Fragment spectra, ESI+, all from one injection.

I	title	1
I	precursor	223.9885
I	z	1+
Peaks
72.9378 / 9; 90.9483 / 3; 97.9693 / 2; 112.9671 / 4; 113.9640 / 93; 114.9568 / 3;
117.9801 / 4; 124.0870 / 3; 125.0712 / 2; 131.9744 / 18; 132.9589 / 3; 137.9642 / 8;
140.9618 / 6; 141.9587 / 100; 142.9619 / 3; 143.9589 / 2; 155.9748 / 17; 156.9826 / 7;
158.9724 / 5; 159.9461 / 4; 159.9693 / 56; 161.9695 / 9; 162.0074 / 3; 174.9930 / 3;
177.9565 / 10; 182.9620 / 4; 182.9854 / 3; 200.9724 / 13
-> Reads as inorganic or metal-containing ion. Confidence 0.80. RT 312 s.

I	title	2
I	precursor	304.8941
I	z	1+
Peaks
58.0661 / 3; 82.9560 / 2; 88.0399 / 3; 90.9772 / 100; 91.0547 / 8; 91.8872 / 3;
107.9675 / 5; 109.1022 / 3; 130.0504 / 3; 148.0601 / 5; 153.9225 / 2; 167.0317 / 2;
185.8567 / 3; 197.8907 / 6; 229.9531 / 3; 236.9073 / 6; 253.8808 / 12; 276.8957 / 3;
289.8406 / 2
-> Reads as inorganic or metal-containing ion. A better scan would help confirm this. Confidence 0.77. RT 313 s.

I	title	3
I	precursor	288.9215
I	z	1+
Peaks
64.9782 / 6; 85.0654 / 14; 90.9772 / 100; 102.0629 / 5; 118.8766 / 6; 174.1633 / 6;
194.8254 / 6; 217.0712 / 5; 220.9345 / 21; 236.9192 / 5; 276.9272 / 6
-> Reads as inorganic or metal-containing ion. Confidence 0.65. RT 313 s.

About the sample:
Instrument: Q Exactive
Study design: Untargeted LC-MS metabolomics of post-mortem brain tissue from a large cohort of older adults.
Run type: blank
Title: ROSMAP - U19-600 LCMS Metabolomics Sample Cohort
Tags: brain
